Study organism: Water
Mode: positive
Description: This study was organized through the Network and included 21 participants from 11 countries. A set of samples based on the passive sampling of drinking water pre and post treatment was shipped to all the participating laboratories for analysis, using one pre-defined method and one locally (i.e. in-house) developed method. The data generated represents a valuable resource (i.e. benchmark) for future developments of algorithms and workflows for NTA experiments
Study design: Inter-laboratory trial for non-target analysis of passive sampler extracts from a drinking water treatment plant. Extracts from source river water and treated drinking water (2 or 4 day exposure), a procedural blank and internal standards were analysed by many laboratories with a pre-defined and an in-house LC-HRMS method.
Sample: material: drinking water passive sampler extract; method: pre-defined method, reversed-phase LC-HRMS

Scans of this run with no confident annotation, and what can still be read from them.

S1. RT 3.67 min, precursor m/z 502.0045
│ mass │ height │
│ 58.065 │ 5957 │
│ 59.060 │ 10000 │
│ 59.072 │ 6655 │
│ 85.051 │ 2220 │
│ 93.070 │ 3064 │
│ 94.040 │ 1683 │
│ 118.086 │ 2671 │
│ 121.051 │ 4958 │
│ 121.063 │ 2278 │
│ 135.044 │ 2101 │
Low-mass fragments fit 118.086 C5H12NO2+, 94.040 C4H4N3+, 93.070 C7H9+, 59.060 C2H7N2+, 58.065 C3H8N+. Formula: undetermined. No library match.

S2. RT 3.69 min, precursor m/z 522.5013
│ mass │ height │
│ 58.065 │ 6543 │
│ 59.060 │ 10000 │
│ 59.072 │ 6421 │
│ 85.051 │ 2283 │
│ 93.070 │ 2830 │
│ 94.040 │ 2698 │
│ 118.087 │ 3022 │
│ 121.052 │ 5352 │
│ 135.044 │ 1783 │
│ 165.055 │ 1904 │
Low-mass fragments fit 118.087 C5H12NO2+, 94.040 C4H4N3+, 93.070 C7H9+, 59.060 C2H7N2+, 58.065 C3H8N+. Formula: undetermined. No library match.

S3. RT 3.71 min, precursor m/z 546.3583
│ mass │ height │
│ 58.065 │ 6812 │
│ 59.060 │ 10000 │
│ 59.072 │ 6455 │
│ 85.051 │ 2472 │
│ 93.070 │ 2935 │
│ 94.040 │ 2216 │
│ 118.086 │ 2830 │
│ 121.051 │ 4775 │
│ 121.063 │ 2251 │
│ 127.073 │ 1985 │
Low-mass fragments fit 118.086 C5H12NO2+, 94.040 C4H4N3+, 93.070 C7H9+, 59.060 C2H7N2+, 58.065 C3H8N+. Formula: undetermined. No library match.

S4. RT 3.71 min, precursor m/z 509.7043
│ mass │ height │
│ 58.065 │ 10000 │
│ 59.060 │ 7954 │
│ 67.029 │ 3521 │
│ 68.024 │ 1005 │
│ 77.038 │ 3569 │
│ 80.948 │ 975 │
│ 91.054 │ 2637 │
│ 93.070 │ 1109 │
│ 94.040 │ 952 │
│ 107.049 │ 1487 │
Low-mass fragments fit 107.049 C7H7O+, 94.040 C4H4N3+, 93.070 C7H9+, 91.054 C7H7+, 77.038 C6H5+, 68.024 C2H2N3+, 67.029 C3H3N2+, 59.060 C2H7N2+, 58.065 C3H8N+. Often a marker: 91.054 (benzyl or tropylium); isomers are possible. Formula: undetermined. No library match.

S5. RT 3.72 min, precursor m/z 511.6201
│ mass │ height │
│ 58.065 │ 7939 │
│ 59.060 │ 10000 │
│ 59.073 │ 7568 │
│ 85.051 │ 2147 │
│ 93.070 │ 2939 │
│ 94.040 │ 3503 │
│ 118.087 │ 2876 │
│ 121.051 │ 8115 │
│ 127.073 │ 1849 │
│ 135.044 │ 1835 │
Low-mass fragments fit 118.087 C5H12NO2+, 94.040 C4H4N3+, 93.070 C7H9+, 59.060 C2H7N2+, 58.065 C3H8N+. Formula: undetermined. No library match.

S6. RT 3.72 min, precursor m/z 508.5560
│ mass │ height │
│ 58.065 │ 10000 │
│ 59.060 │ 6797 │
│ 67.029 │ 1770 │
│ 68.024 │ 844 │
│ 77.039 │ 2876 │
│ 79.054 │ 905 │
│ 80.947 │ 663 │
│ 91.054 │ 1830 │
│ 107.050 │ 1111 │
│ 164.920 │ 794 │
Low-mass fragments fit 107.050 C7H7O+, 91.054 C7H7+, 77.039 C6H5+, 67.029 C3H3N2+, 59.060 C2H7N2+, 58.065 C3H8N+. Often a marker: 91.054 (benzyl or tropylium); isomers are possible. Ranked ion formulas (unconfirmed): C33H70N3+, score 0.29. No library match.

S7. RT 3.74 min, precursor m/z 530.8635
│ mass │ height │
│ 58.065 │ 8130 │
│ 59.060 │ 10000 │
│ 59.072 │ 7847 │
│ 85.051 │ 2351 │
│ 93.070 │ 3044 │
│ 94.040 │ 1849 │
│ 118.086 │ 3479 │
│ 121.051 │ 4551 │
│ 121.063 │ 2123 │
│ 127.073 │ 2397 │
Low-mass fragments fit 118.086 C5H12NO2+, 94.040 C4H4N3+, 93.070 C7H9+, 59.060 C2H7N2+, 58.065 C3H8N+. Formula: undetermined. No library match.

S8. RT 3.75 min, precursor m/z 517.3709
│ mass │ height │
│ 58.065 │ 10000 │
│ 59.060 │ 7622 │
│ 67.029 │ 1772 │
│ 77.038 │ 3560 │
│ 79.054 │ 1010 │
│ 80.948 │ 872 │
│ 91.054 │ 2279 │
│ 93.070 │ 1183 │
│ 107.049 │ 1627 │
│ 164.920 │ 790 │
Low-mass fragments fit 107.049 C7H7O+, 93.070 C7H9+, 91.054 C7H7+, 79.054 C6H7+, 77.038 C6H5+, 67.029 C3H3N2+, 59.060 C2H7N2+, 58.065 C3H8N+. Often a marker: 91.054 (benzyl or tropylium); isomers are possible. Formula: undetermined. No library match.
